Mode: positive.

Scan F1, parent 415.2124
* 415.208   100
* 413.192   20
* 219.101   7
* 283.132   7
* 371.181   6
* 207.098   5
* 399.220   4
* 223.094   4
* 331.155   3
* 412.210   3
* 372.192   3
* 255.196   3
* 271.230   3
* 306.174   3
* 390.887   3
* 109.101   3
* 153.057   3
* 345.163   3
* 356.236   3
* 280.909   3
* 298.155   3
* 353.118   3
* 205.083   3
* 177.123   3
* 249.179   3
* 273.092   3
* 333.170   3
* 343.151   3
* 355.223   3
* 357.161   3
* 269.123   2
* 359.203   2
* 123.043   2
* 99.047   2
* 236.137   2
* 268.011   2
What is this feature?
Tentative composition C24H31O6+. A better scan would help confirm this. Observed at 4.5 min.

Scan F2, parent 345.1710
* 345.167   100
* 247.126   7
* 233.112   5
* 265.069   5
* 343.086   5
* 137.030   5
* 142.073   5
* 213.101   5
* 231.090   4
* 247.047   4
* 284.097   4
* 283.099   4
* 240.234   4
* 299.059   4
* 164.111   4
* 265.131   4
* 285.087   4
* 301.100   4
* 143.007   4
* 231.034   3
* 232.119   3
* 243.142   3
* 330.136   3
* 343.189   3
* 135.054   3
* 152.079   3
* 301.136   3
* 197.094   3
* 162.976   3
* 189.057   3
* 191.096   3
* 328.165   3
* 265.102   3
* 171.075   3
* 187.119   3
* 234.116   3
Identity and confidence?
Tentative composition C18H26NaO5+. A better scan would help confirm this. Observed at 3.4 min.

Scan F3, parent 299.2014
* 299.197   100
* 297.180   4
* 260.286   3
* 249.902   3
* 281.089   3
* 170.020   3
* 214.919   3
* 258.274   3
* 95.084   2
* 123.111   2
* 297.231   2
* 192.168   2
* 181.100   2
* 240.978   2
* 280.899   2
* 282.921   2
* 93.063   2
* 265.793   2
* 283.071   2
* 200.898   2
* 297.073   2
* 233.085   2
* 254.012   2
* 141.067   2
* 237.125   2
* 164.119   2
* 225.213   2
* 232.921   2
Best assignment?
Tentative composition C20H27O2+. Another ion of the same compound would help confirm this. Observed at 6.6 min.

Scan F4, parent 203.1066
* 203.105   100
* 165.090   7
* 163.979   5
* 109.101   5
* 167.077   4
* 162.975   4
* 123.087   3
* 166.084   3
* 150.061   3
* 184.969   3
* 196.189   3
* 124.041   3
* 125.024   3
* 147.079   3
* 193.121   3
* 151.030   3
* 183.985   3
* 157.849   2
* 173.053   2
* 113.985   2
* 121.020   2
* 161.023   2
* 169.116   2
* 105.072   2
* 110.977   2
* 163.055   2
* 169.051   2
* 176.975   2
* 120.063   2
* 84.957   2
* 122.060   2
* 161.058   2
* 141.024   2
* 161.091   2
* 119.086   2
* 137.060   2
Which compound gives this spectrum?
Tentative composition C11H16NaO2+. Another ion of the same compound would help confirm this. Observed at 3.4 min.

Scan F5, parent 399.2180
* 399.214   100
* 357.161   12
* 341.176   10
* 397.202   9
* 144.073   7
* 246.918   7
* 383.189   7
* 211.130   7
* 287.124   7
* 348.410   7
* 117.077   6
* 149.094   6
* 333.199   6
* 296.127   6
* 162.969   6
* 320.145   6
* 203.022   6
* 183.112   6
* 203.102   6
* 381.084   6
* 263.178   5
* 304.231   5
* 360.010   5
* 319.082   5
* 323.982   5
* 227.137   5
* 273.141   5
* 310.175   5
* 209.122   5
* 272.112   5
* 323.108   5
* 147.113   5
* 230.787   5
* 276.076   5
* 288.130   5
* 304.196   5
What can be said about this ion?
Tentative composition C22H32NaO5+. A better scan would help confirm this. Observed at 4.4 min.

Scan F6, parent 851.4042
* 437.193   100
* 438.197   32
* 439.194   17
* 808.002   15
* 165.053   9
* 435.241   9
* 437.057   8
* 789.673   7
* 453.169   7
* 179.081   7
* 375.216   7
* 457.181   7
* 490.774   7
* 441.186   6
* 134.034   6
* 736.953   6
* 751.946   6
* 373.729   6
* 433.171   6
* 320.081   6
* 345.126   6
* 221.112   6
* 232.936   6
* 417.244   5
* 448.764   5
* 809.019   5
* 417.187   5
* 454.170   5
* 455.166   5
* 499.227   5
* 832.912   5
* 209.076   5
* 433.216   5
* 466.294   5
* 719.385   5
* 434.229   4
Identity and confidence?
Tentative composition C48H60NaO12+. A better scan would help confirm this. Observed at 4.2 min.
Fragment ions: m/z 221.112 C11H18NaO3+; m/z 435.241 C24H35O7+

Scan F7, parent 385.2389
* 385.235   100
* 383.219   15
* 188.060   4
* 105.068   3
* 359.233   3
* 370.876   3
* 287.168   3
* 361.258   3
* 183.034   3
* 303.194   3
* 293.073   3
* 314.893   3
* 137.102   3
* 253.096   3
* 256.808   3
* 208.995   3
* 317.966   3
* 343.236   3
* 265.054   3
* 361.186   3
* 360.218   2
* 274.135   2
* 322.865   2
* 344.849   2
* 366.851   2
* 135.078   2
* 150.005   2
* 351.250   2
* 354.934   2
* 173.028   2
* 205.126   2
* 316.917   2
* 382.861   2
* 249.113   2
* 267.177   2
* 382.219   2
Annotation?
Tentative composition C24H33O4+. A better scan would help confirm this. Observed at 6.2 min.

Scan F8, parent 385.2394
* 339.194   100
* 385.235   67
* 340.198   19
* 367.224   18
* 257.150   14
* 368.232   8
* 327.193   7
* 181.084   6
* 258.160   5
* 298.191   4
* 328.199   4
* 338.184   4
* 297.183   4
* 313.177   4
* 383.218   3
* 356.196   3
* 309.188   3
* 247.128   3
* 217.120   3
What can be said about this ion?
Ion C22H34NaO4+, likely [M+Na]+ of C22H34O4; structure open. Observed at 7.6 min.
Fragment ions: m/z 181.084 C8H14NaO3+; m/z 257.150 C15H22NaO2+; m/z 339.194 C20H28NaO3+ loss of C2H6O; m/z 367.224 C22H32NaO3+ loss of H2O; m/z 385.235 C22H34NaO4+ precursor

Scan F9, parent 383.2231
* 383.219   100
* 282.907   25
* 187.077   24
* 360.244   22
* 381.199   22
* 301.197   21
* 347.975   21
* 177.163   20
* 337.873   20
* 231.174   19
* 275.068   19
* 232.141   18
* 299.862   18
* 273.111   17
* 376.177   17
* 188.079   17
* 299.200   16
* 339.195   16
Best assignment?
Tentative composition C22H32NaO4+. Another ion of the same compound would help confirm this. Observed at 6.1 min.

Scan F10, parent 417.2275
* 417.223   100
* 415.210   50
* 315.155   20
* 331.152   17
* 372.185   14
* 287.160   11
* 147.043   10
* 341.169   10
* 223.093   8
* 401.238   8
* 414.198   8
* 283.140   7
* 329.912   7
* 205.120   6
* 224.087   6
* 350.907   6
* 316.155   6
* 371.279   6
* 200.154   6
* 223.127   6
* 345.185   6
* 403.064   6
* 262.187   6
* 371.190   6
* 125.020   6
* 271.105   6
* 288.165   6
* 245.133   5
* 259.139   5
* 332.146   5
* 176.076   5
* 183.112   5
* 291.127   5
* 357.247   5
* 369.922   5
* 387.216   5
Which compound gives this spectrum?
Tentative composition C22H34NaO6+. A better scan would help confirm this. Observed at 5.1 min.

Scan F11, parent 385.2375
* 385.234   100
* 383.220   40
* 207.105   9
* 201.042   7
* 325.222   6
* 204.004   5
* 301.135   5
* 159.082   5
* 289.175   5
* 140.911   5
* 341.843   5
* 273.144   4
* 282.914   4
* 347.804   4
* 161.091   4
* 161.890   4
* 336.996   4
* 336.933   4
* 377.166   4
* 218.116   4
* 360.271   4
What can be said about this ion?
Tentative composition C22H34NaO4+. A better scan would help confirm this. Observed at 7.2 min.

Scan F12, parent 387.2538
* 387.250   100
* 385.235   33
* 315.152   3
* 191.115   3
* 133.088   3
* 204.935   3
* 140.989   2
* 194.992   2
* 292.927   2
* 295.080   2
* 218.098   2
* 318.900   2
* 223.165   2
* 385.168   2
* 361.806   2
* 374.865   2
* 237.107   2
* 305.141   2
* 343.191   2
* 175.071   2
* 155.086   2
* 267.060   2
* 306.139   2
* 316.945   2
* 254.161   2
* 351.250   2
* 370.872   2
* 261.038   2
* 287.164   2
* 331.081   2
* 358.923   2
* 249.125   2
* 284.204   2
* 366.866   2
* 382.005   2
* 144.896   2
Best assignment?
Tentative composition C24H35O4+. Another ion of the same compound would help confirm this. Observed at 6.4 min.

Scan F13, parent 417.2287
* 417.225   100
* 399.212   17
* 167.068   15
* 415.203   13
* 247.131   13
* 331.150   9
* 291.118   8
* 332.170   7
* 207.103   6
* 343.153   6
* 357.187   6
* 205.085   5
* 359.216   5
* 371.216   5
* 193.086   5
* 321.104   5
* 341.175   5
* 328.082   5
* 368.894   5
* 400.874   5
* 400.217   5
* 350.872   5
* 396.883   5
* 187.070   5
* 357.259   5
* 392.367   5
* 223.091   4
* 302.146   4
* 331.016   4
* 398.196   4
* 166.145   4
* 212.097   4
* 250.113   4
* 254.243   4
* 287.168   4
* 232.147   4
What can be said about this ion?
Tentative composition C22H34NaO6+. A better scan would help confirm this. Observed at 5.6 min.

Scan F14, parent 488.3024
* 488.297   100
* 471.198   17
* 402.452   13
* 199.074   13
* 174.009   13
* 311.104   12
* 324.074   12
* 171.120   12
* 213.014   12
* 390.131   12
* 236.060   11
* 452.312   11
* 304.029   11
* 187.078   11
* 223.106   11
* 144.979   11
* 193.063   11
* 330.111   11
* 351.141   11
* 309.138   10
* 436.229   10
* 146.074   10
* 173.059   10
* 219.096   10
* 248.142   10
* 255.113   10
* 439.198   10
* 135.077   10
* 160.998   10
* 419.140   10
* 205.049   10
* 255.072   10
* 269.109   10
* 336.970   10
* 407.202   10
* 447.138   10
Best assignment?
Tentative composition C26H43NNaO6+. A better scan would help confirm this. Observed at 3.1 min.

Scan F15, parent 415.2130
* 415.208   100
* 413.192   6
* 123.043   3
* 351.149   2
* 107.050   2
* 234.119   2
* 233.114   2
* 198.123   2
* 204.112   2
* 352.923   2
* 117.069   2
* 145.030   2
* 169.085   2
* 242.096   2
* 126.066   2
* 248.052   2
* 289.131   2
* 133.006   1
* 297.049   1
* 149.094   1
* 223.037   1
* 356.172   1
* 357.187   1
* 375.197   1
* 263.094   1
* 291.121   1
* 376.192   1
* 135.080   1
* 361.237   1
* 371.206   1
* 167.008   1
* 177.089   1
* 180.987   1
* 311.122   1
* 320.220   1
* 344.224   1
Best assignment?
Tentative composition C24H31O6+. A better scan would help confirm this. Observed at 3.6 min.

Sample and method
Sample origin: Cyanobacteria
Acquired on: maXis
Preparation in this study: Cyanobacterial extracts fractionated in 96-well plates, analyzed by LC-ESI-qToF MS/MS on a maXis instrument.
Method: LC-ESI-qToF MS/MS, maXis
Project: Cyanobacteria
